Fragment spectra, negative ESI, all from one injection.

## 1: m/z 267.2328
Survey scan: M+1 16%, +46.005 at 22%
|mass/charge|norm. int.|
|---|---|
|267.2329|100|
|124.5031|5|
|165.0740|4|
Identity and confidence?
The ion is C17H31O2-. A better scan would help confirm this. RT = 3.2 min Collision energy 30.

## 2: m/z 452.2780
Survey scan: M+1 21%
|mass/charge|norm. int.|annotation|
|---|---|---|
|255.2325|100|C16H31O2-|
|61.9885|15||
|452.2777|13|C21H43NO7P- precursor|
|60.8007|8||
|55.3678|7||
|68.3792|7||
|57.8157|7||
Annotation?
The ion is C21H43NO7P-. Class: Glycerophospholipids. RT = 3.2 min Collision energy 30.

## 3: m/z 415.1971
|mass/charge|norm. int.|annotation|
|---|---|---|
|59.0139|100|C2H3O2-|
|87.0087|28|C3H3O3-|
|215.0452|17||
|111.2133|17||
|56.7483|14||
Which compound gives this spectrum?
The ion is C20H31O9-. A better scan would help confirm this. The spectrum may be mixed. RT = 3.2 min Collision energy 30.

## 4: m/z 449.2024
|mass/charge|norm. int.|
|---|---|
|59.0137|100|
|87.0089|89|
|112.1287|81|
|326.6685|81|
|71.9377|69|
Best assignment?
The ion is C20H33O11-. Another ion of the same compound would help confirm this. The spectrum may be mixed. RT = 3.2 min Collision energy 30.

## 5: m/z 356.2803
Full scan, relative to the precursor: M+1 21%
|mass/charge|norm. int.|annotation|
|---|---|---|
|59.0139|100|C2H3O2-|
What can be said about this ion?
Tentative composition C20H38NO4-. RT = 3.2 min Collision energy 30.

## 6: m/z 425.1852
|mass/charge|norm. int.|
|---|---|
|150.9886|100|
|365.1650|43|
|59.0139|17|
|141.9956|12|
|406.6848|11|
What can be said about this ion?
Precursor loses C2H4O2 to 365.1650. Tentative formulas, best first: C18H35O7P2- (88% of fragment height). The spectrum may be mixed. RT = 3.2 min Collision energy 30.

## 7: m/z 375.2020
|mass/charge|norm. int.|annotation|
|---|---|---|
|59.0138|100|C2H3O2-|
|315.2742|57||
|314.2722|17||
|87.0087|15|C3H3O3-|
|70.0296|10||
|122.9070|9||
|69.9522|9||
Annotation?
The ion is C18H31O8-. A better scan would help confirm this. The spectrum may be mixed. RT = 3.2 min Collision energy 30.

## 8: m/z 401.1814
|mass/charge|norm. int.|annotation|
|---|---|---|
|59.0137|100|C2H3O2-|
|359.9850|22||
|307.5356|19||
|99.2744|19||
|87.0086|19|C3H3O3-|
What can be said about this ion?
Tentative composition C19H29O9-. The spectrum may be mixed. RT = 3.2 min Collision energy 30.

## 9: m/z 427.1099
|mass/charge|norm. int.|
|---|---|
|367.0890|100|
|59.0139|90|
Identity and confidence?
Precursor loses C2H4O2 to 367.0890. Tentative formulas, best first: C26H20O4P- (75% of fragment height); C15H23O14- (80% of fragment height). The first would be C26H21O4P as [M-H]-. RT = 3.2 min Collision energy 30.

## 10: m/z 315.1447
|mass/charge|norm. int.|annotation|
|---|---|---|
|59.0138|100|C2H3O2-|
|70.0297|68||
|87.0090|41|C3H3O3-|
|315.1447|21|C15H23O7- precursor|
|225.2223|19||
|297.2426|18||
|254.2477|15||
|89.0246|14|C3H5O3-|
|113.0192|12||
|252.9557|12||
|97.0664|12|C6H9O-|
|137.0200|12||
What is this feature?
Tentative composition C15H23O7-. A better scan would help confirm this. The spectrum may be mixed. RT = 3.2 min Collision energy 30.

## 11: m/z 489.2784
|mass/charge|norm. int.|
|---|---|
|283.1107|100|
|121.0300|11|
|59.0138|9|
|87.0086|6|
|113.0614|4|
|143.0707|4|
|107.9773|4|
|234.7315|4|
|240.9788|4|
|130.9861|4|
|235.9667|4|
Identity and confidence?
Not annotated. The spectrum may be mixed. RT = 3.2 min Collision energy 30.

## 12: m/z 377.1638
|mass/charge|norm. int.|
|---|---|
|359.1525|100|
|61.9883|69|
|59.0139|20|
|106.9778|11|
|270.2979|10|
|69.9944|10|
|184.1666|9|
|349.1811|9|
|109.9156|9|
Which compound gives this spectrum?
Tentative composition C17H27O9-. What was isolated is the M+2 isotope of that ion. The spectrum may be mixed. RT = 3.2 min Collision energy 30.

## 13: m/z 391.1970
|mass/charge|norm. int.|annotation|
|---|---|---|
|59.0140|100|C2H3O2-|
|87.0090|31|C3H3O3-|
|352.3941|25||
|313.8945|23||
|81.0920|23||
Annotation?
Tentative composition C18H31O9-. The spectrum may be mixed. RT = 3.2 min Collision energy 30.

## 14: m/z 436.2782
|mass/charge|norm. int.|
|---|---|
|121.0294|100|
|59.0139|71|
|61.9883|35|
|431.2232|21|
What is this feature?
The ion is C25H39O6-. What was isolated is the M+1 isotope of that ion. RT = 3.2 min Collision energy 30.

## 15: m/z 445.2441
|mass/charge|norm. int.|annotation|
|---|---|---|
|59.0141|100|C2H3O2-|
|308.2975|34||
|285.7851|29||
|80.2425|28||
Identity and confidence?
Tentative composition C22H37O9-. A better scan would help confirm this. The spectrum may be mixed. RT = 3.2 min Collision energy 30.

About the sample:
Organism: Caenorhabditis elegans
MS platform: Thermo Orbitrap ID-X Tribrid
Study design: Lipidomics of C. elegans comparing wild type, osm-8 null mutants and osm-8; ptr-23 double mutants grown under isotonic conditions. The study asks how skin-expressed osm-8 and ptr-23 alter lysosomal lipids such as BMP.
Material: whole worms (day 1 adults)
Method: negative mode lipidomics, C18
Genotype: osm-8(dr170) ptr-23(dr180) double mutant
Time: day 1 adult
Medium: NGM plates with OP50, 51 mM NaCl
Data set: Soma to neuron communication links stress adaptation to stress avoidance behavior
